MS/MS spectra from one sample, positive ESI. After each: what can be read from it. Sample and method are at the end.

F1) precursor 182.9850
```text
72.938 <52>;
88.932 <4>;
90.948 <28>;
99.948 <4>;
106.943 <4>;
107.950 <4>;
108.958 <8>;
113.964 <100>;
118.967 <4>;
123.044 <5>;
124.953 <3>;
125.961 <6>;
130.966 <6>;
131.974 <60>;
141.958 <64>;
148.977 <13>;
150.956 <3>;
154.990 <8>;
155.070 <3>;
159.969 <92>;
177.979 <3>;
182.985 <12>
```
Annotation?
Likely inorganic or metal-containing ion. Confidence 0.80. Retention 446 s.

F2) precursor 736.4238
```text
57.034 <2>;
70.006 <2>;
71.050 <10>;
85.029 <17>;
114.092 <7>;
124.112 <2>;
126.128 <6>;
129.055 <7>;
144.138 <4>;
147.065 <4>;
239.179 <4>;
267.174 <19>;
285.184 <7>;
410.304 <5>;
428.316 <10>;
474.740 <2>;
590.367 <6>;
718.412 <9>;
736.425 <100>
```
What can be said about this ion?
Best ion formula, uncertain: C39H62NO12+. Confidence 0.51. Retention 489 s.
Peak assignments: 57.034 C3H5O+; 71.050 C4H7O+; 85.029 C4H5O2+; 114.092 C6H12NO+; 124.112 C8H14N+; 126.128 C8H16N+; 129.055 C6H9O3+; 144.138 C8H18NO+; 147.065 C6H11O4+; 239.179 C18H23+; 267.174 C19H23O+; 285.184 C19H25O2+; 410.304 C27H40NO2+; 428.316 C27H42NO3+; 590.367 C33H52NO8+; 736.425 C39H62NO12+ (precursor)

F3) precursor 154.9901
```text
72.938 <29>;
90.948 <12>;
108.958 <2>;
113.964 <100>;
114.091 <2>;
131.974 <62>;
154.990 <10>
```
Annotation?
Likely inorganic or metal-containing ion. Confidence 0.80. Retention 554 s.

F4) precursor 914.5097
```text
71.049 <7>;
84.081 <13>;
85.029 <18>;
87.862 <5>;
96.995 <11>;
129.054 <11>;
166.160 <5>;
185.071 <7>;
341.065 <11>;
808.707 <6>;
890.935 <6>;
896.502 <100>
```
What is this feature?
Ion C46H76NO17+, likely [M+H]+ of C46H75NO17; structure open. Confidence 0.72. Retention 469 s.
Peak assignments: 71.049 C4H7O+; 84.081 C5H10N+; 85.029 C4H5O2+; 129.054 C6H9O3+; 341.065 C18H13O7+; 896.502 C46H74NO16+ loss of H2O

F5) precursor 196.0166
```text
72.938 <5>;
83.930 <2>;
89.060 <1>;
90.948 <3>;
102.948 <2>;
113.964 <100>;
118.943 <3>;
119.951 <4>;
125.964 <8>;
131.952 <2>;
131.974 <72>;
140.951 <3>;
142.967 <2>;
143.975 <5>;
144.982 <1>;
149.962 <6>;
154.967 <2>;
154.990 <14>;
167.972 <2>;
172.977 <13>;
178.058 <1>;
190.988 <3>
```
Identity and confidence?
Likely inorganic or metal-containing ion. Confidence 0.80. Retention 451 s.

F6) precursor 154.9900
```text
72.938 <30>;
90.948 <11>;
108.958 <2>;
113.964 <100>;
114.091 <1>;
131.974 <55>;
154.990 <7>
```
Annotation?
Likely inorganic or metal-containing ion. Confidence 0.80. Retention 472 s.

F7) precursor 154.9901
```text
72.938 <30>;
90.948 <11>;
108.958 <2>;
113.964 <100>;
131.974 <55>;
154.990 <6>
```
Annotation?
Likely inorganic or metal-containing ion. Confidence 0.80. Retention 428 s.

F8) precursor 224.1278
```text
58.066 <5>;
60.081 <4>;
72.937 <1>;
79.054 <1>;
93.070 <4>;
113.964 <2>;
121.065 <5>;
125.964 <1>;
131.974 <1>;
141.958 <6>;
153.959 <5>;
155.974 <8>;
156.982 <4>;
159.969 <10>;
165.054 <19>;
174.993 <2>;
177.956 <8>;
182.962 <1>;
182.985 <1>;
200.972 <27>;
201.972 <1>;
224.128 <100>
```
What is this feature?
Best ion formula, uncertain: C12H18NO3+. Retention 510 s.

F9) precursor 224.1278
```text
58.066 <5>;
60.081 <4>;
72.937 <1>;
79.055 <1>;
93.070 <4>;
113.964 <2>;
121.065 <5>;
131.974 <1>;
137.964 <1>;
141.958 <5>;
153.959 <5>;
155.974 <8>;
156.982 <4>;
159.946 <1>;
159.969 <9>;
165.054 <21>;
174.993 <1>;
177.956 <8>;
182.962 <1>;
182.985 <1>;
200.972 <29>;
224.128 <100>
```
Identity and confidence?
Best ion formula, uncertain: C12H18NO3+. Retention 462 s.

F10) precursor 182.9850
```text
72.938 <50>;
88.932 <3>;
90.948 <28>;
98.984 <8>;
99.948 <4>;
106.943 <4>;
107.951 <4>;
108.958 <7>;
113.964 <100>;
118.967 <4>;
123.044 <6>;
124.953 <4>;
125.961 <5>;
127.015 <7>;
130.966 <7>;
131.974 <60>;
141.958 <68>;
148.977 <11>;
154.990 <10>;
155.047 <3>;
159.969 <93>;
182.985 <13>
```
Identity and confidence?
Likely inorganic or metal-containing ion. Confidence 0.80. Retention 473 s.

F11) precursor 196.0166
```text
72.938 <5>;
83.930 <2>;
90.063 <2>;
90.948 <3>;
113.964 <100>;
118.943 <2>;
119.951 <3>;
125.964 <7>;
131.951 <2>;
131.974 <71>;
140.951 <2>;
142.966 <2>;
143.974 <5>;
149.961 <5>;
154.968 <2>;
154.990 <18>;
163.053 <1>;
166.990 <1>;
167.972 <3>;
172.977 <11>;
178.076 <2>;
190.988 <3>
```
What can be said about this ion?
Likely inorganic or metal-containing ion. Confidence 0.80. Retention 540 s.

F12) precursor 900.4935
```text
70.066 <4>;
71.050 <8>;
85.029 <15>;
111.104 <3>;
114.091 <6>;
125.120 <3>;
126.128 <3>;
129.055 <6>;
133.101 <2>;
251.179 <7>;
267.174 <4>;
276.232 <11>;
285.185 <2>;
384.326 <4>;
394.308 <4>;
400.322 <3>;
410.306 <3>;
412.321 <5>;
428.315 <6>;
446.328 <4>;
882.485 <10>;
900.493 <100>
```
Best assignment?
Best ion formula, uncertain: C45H74NO17+. Likely class: Steroids and steroid derivatives. Confidence 0.80. Retention 453 s.
Chance of each structure: CC1OC(OC2C(CO)OC(OC3CCC4(C)C(=CCC5C4CC(O)C4(C)C5CC5OC6(CCC(CO)CN6)C(C)C54)C3)C(OC3OC(C)C(O)C(O)C3O)C2O)C(O)C(O)C1O as [M+H]+ (0.06); C=C1CCC2(OC1)OC1CC3C4CC=C5CC(OC6OC(CO)C(OC7OC(CO)C(O)C(O)C7O)C(O)C6OC6OC(C)C(O)C(O)C6O)CCC5(C)C4CCC3(C)C1C2C as [M+NH4]+ (0.04); CC1OC(OC2C(OC3CCC4(C)C(=CCC5C4CC(O)C4(C)C5CC5OC6(CCC(CO)CN6)C(C)C54)C3)OC(CO)C(O)C2OC2OC(C)C(O)C(O)C2O)C(O)C(O)C1O as [M+H]+ (0.03); none of these (0.87)
Peak assignments: 70.066 C4H8N+; 71.050 C4H7O+; 85.029 C4H5O2+; 114.091 C6H12NO+; 126.128 C8H16N+; 129.055 C6H9O3+; 133.101 C10H13+; 251.179 C19H23+; 267.174 C19H23O+; 276.232 C18H30NO+; 285.185 C19H25O2+; 384.326 C26H42NO+; 394.308 C24H42O4+•; 410.306 C27H40NO2+; 412.321 C27H42NO2+; 428.315 C27H42NO3+; 882.485 C45H72NO16+ loss of H2O; 900.493 C45H74NO17+ (precursor)

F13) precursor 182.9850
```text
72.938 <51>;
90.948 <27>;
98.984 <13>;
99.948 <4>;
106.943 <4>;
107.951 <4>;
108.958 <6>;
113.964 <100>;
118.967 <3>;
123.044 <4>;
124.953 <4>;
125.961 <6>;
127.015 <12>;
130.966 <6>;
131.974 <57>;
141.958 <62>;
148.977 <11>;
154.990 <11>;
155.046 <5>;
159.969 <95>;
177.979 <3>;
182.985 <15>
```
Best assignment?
Likely inorganic or metal-containing ion. Confidence 0.80. Retention 513 s.

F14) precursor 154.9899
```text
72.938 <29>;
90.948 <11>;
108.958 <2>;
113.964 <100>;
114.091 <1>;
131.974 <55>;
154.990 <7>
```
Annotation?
Likely inorganic or metal-containing ion. Confidence 0.80. Retention 510 s.

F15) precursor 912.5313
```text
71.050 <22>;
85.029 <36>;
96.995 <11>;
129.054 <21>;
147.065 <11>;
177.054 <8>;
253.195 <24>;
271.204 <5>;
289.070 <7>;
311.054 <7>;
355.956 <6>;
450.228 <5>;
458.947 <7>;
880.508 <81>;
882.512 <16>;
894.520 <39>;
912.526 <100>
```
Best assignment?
Best ion formula, uncertain: C47H78NO16+. Confidence 0.65. Retention 519 s.
Chance of each structure for C47H77NO16 [M+H]+: CC1CCC2(OC1)OC1CC3C4CC=C5CC(OC6OC(CO)C(OC7OC(C)C(OCCN)C(O)C7O)C(O)C6OC6OC(C)C(O)C(O)C6O)CCC5(C)C4CCC3(C)C1C2C (0.29); none of these (0.71)
Peak assignments: 71.050 C4H7O+; 85.029 C4H5O2+; 129.054 C6H9O3+; 147.065 C6H11O4+; 177.054 C10H9O3+; 253.195 C19H25+; 289.070 C15H13O6+; 311.054 C17H11O6+; 894.520 C47H76NO15+ loss of H2O; 912.526 C47H78NO16+ (precursor)

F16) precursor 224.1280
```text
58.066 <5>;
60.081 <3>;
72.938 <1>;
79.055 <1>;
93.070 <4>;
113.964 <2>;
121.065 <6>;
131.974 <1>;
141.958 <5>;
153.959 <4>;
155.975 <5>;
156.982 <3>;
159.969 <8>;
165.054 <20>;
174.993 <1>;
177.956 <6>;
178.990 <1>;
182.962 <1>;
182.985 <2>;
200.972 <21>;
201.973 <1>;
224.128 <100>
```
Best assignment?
Best ion formula, uncertain: C12H18NO3+. Retention 532 s.

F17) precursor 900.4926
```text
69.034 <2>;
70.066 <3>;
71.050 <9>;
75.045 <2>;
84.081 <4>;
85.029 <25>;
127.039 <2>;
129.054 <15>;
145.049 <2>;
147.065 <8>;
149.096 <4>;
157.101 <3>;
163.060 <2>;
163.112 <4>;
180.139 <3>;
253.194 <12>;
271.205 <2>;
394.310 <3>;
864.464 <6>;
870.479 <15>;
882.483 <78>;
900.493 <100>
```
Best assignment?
[M+H]+ of C45H73NO17; a weak lead is CC1CNC2(OC3CC4C5CC=C6CC(OC7OC(CO)C(O)C(OC8OC(CO)C(O)C(O)C8O)C7OC7OC(C)C(O)C(O)C7O)CCC6(C)C5CCC4(C)C3C2C)C(O)C1 or something close to it. Confidence 0.52. Retention 478 s.
Peak assignments: 71.050 C4H7O+; 84.081 C5H10N+; 85.029 C4H5O2+; 129.054 C6H9O3+; 147.065 C6H11O4+; 149.096 C10H13O+; 163.112 C11H15O+; 253.194 C19H25+; 882.483 C45H72NO16+ loss of H2O; 900.493 C45H74NO17+ (precursor)

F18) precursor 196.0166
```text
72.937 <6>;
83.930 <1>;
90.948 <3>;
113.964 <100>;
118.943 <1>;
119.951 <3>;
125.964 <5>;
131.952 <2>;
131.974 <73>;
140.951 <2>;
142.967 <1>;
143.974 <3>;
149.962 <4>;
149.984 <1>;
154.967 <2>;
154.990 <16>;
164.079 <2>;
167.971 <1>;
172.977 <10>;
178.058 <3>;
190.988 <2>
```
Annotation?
Likely inorganic or metal-containing ion. Confidence 0.80. Retention 509 s.

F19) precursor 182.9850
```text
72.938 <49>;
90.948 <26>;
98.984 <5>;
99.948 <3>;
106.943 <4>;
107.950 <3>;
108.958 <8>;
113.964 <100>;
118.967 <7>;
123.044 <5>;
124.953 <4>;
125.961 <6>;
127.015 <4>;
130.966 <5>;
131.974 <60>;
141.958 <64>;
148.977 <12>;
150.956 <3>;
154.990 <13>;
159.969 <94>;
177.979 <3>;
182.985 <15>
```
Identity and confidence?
Likely inorganic or metal-containing ion. Confidence 0.80. Retention 548 s.

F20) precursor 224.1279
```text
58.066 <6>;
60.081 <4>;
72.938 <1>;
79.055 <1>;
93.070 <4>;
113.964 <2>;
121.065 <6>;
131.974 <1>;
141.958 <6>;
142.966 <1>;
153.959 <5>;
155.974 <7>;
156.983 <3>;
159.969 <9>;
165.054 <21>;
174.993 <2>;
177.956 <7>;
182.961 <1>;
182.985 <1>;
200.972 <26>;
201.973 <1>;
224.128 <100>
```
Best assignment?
Best ion formula, uncertain: C12H18NO3+. Retention 486 s.

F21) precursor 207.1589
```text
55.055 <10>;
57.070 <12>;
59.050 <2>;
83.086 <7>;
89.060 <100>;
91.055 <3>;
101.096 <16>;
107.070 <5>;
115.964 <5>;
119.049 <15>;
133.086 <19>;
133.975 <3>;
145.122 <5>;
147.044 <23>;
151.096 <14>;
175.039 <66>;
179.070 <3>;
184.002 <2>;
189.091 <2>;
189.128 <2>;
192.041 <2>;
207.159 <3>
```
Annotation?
[M+H]+ of C10H22O4; best candidate, uncertain: Triethylene glycol monobutyl ether, CCCCOCCOCCOCCO. Likely class: Organooxygen compounds. Confidence 0.53. Retention 493 s.
Chance of each structure for C10H22O4 [M+H]+: Triethylene glycol monobutyl ether, CCCCOCCOCCOCCO (0.53); none of these (0.47)
Peak assignments: 55.055 C4H7+; 57.070 C4H9+; 83.086 C6H11+; 89.060 C4H9O2+; 101.096 C6H13O+; 107.070 C4H11O3+; 133.086 C6H13O3+ loss of C4H10O; 145.122 C8H17O2+ loss of C2H6O2; 151.096 C6H15O4+ loss of C4H8; 207.159 C10H23O4+ (precursor)

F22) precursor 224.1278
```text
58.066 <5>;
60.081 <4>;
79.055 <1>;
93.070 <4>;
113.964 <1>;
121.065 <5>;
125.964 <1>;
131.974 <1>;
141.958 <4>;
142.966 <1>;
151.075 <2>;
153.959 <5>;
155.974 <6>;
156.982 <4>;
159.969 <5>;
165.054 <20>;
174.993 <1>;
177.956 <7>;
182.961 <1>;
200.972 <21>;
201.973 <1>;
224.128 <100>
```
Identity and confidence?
Best ion formula, uncertain: C12H18NO3+. Retention 409 s.

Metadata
Species: Solanum swartzianum
Mass spectrometer: Q Exactive Plus
Study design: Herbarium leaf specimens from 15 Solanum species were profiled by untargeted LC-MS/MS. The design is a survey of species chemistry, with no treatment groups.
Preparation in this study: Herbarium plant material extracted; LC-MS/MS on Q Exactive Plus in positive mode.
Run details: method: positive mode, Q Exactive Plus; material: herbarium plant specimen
Study: RFA Herbarium Solanum samples 2018
Repository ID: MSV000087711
